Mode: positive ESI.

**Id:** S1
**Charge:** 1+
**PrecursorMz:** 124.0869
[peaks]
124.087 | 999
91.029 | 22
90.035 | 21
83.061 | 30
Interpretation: Composition C6H10N3+; not identified further. This scan alone may not settle the call. It comes off at 1468 s. Energy setting: 35.

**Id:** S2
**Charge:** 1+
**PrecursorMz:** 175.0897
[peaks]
130.032 | 999 C5H8NOS+ (C2H7N lost)
129.138 | 59
121.022 | 56
88.022 | 916 C3H6NS+ (C4H9NO lost)
Interpretation: Ion formula probably C7H15N2OS+. Estimated probability 0.64. It comes off at 1475 s. Energy setting: 35.

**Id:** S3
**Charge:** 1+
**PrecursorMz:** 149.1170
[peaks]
143.114 | 76
121.029 | 88
88.871 | 73
73.065 | 999 C4H9O+ (C3H8O2 lost)
59.050 | 143 C3H7O+ (C4H10O2 lost)
Interpretation: Composition C7H17O3+; not identified further. This scan alone may not settle the call. Estimated probability 0.97. It comes off at 1457 s. Energy setting: 35.
Chance of each structure for C7H16O3 [M+H]+: 1-(1-methoxypropan-2-yloxy)propan-2-ol, COCC(C)OCC(C)O (6%) | 2-(ethoxymethoxy)-1-methoxypropane, CCOCOC(C)COC (5%) | other (89%)

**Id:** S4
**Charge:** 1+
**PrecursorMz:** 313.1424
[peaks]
239.140 | 32
221.129 | 42
193.133 | 84
176.108 | 31
149.023 | 417 C8H5O3+ (C11H16O lost)
91.055 | 999 C7H7+
Interpretation: [M+H]+ of C19H20O4; probably Benzyl butyl phthalate, CCCCOC(=O)c1ccccc1C(=O)OCc1ccccc1 or a near isomer. Estimated probability 0.86. It comes off at 1450 s. Energy setting: 35.
Chance of each structure for C19H20O4 [M+H]+: Benzyl butyl phthalate, CCCCOC(=O)c1ccccc1C(=O)OCc1ccccc1 (86%) | other (14%)

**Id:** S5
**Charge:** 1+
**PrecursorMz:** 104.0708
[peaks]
104.071 | 966 C4H10NO2+ precursor
87.993 | 73
87.044 | 84 C4H7O2+ (NH3 lost)
86.061 | 999 C4H8NO+ (H2O lost)
58.066 | 171 C3H8N+ (CH2O2 lost)
57.034 | 239 C3H5O+ (CH5NO lost)
Interpretation: [M+H]+ of C4H9NO2; best candidate, uncertain: 3-aminoisobutanoic acid, CC(CN)C(=O)O. Estimated probability 0.62. It comes off at 1454 s. Energy setting: 35.
Chance of each structure for C4H9NO2 [M+H]+: 3-aminoisobutanoic acid, CC(CN)C(=O)O (62%) | other (38%)

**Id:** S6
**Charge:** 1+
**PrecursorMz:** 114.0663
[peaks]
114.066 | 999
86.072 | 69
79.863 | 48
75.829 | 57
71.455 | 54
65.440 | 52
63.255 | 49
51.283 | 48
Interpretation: Composition C4H8N3O+; not identified further. This scan alone may not settle the call. It comes off at 1454 s. Energy setting: 35.

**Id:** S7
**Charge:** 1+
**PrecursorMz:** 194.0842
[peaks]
194.084 | 999 C7H16NO3S+ precursor
147.080 | 503
141.021 | 41
123.011 | 316 C3H7O3S+ (C4H9N lost)
115.964 | 35
101.081 | 29
97.917 | 23
87.045 | 69 C4H7O2+ (C3H9NOS lost)
73.051 | 24
72.081 | 558 C4H10N+ (C3H6O3S lost)
71.074 | 54
58.950 | 24
55.956 | 23
Interpretation: Likely formula C7H17NO4S ([M+H-H2O]+, ion C7H16NO3S+). This scan alone may not settle the call. Estimated probability 0.71. It comes off at 1443 s. Energy setting: 35.
Chance of each structure for C7H17NO4S [M+H-H2O]+: 3-[2-hydroxypropyl(methyl)amino]propane-1-sulfonic acid, CC(O)CN(C)CCCS(=O)(=O)O (32%) | other (68%)

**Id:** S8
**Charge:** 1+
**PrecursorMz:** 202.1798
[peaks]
202.180 | 999 C11H24NO2+ precursor
177.063 | 25
134.892 | 23
123.116 | 39 C9H15+ (C2H9NO2 lost)
120.881 | 25
102.092 | 373 C5H12NO+ (C6H12O lost)
88.926 | 22
62.061 | 73 C2H8NO+ (C9H16O lost)
Interpretation: [M+H]+ of C11H23NO2, probably 4-Hydroxy-1-(2-hydroxyethyl)-2,2,6,6-tetramethylpiperidine, CC1(C)CC(O)CC(C)(C)N1CCO. Likely class: Piperidines. Estimated probability 0.77. It comes off at 1465 s. Energy setting: 35.
Chance of each structure for C11H23NO2 [M+H]+: 4-Hydroxy-1-(2-hydroxyethyl)-2,2,6,6-tetramethylpiperidine, CC1(C)CC(O)CC(C)(C)N1CCO (77%) | 1-(2-hydroxyethyl)-2,2,5,6-tetramethylpiperidin-4-ol, CC1C(O)CC(C)(C)N(CCO)C1C (4%) | 1-(2-hydroxyethyl)-2,2,5,5-tetramethylpiperidin-4-ol, CC1(C)CN(CCO)C(C)(C)CC1O (4%) | other (15%)

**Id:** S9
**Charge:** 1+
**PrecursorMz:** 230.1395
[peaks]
230.140 | 999 C12H16N5+ precursor
172.076 | 24
149.082 | 20 C7H9N4+ (C5H7N lost)
148.087 | 62 C8H10N3+ (C4H6N2 lost)
124.087 | 48 C6H10N3+ (C6H6N2 lost)
Interpretation: Composition C12H16N5+; not identified further. This scan alone may not settle the call. Estimated probability 0.96. It comes off at 1465 s. Energy setting: 35.

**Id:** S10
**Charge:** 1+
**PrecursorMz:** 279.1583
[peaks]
230.981 | 32
223.075 | 32
195.081 | 33
167.087 | 53
167.036 | 35
155.066 | 31
149.023 | 999 C8H5O3+ (C8H18O lost)
Interpretation: Likely formula C16H22O4 ([M+H]+, ion C16H23O4+). This scan alone may not settle the call. Estimated probability 0.72. It comes off at 1468 s. Energy setting: 35.
Chance of each structure for C16H22O4 [M+H]+: Dibutyl phthalate, CCCCOC(=O)c1ccccc1C(=O)OCCCC (27%) | Diisobutyl phthalate, CC(C)COC(=O)c1ccccc1C(=O)OCC(C)C (8%) | MEHP, CCCCC(CC)COC(=O)c1ccccc1C(=O)O (4%) | other (61%)

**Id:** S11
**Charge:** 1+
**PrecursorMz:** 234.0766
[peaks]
234.079 | 254 C7H17NNaO4S+ precursor
217.109 | 205
173.082 | 149
151.005 | 66
144.993 | 999 C3H6NaO3S+ (C4H11NO lost)
112.074 | 137 C4H11NNaO+ (C3H6O3S lost)
80.109 | 55
Interpretation: [M+Na]+ of C7H17NO4S; best candidate, uncertain: C[N+](C)(CCO)CCCS(=O)(=O)[O-]. Estimated probability 0.58. It comes off at 1472 s. Energy setting: 35.
Chance of each structure for C7H17NO4S [M+Na]+: C[N+](C)(CCO)CCCS(=O)(=O)[O-] (58%) | other (42%)

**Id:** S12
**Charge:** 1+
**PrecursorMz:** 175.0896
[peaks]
136.175 | 55
130.032 | 989 C5H8NOS+ (C2H7N lost)
111.899 | 53
104.087 | 61
88.022 | 999 C3H6NS+ (C4H9NO lost)
56.059 | 43
53.897 | 45
Interpretation: Likely formula C7H14N2OS ([M+H]+, ion C7H15N2OS+). Estimated probability 0.89. It comes off at 1450 s. Energy setting: 35.
Chance of each structure for C7H14N2OS [M+H]+: N,N-dimethylmorpholine-4-carbothioamide, CN(C)C(=S)N1CCOCC1 (11%) | other (89%)

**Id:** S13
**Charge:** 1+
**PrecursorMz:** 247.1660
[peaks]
165.114 | 53 C8H13N4+ (C4H6N2 lost)
148.087 | 62 C8H10N3+ (C4H9N3 lost)
124.087 | 999 C6H10N3+ (C6H9N3 lost)
Interpretation: Ion formula probably C12H19N6+. Estimated probability 0.74. It comes off at 1461 s. Energy setting: 35.

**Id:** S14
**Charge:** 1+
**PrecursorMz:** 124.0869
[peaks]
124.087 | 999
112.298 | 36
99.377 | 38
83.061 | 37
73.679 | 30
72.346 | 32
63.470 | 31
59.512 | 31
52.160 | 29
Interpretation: Composition C6H10N3+; not identified further. This scan alone may not settle the call. It comes off at 1439 s. Energy setting: 35.

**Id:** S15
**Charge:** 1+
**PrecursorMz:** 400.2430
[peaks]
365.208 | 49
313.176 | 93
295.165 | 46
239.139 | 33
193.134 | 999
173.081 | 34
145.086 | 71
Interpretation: Formula candidates: C19H34N3O6+ (score 0.89, explains 95%). If right, neutral C19H33N3O6, [M+H]+. If C19H34N3O6+: fragments: 365.208 C19H29N2O5+, 313.176 C15H25N2O5+, 295.165 C15H23N2O4+, 193.134 C11H17N2O+, 145.086 C7H13O3+. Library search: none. It comes off at 1475 s. Energy setting: 35.

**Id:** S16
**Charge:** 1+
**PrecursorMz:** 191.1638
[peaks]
131.092 | 94
108.905 | 281
108.037 | 94
59.050 | 999 C3H7O+ (C7H16O2 lost)
57.071 | 128 C4H9+ (C6H14O3 lost)
Interpretation: Likely formula C10H22O3 ([M+H]+, ion C10H23O3+). Estimated probability 0.81. It comes off at 1457 s. Energy setting: 35.
Chance of each structure for C10H22O3 [M+H]+: 3-(3-butoxypropoxy)propan-1-ol, CCCCOCCCOCCCO (in silico) (12%) | 3-[3-(2-methylpropoxy)propoxy]propan-1-ol, CC(C)COCCCOCCCO (3%) | other (85%)

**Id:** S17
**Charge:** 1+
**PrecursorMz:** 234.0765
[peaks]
234.077 | 191 C7H17NNaO4S+ precursor
217.107 | 182
213.891 | 66
173.082 | 190
163.004 | 110 C3H8NaO4S+ (C4H9N lost)
155.070 | 91
144.993 | 999 C3H6NaO3S+ (C4H11NO lost)
144.047 | 65
112.074 | 119 C4H11NNaO+ (C3H6O3S lost)
78.962 | 53
52.951 | 59
Interpretation: [M+Na]+ of C7H17NO4S; best candidate, uncertain: C[N+](C)(CCO)CCCS(=O)(=O)[O-]. Estimated probability 0.58. It comes off at 1450 s. Energy setting: 35.
Chance of each structure for C7H17NO4S [M+Na]+: C[N+](C)(CCO)CCCS(=O)(=O)[O-] (58%) | other (42%)

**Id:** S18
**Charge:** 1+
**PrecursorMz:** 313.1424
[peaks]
193.134 | 87
176.107 | 42
149.023 | 474 C8H5O3+ (C11H16O lost)
91.055 | 999 C7H7+
Interpretation: [M+H]+ of C19H20O4; probably Benzyl butyl phthalate, CCCCOC(=O)c1ccccc1C(=O)OCc1ccccc1 or a near isomer. Likely class: Benzene and substituted derivatives. Estimated probability 0.86. It comes off at 1472 s. Energy setting: 35.
Chance of each structure for C19H20O4 [M+H]+: Benzyl butyl phthalate, CCCCOC(=O)c1ccccc1C(=O)OCc1ccccc1 (86%) | other (14%)

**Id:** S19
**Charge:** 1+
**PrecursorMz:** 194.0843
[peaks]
194.084 | 999 C7H16NO3S+ precursor
147.080 | 491
141.022 | 58
135.117 | 88
123.011 | 282 C3H7O3S+ (C4H9N lost)
87.044 | 58 C4H7O2+ (C3H9NOS lost)
72.081 | 540 C4H10N+ (C3H6O3S lost)
71.074 | 46
Interpretation: Likely formula C7H17NO4S ([M+H-H2O]+, ion C7H16NO3S+). This scan alone may not settle the call. Estimated probability 0.71. It comes off at 1468 s. Energy setting: 35.
Chance of each structure for C7H17NO4S [M+H-H2O]+: 3-[2-hydroxypropyl(methyl)amino]propane-1-sulfonic acid, CC(O)CN(C)CCCS(=O)(=O)O (32%) | other (68%)

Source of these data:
Species: Mus musculus
Acquired on: Thermo Q Exactive Orbitrap
Preparation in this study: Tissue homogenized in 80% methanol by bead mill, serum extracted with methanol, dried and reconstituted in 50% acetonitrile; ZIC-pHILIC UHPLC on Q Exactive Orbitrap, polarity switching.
Treatment: 13C-glucose infusion of dam for 3 hours
Genotype: wild type dam
Time: embryonic day 15
Material: fetal brain
Health: normal pregnancy (euglycemic)
Title: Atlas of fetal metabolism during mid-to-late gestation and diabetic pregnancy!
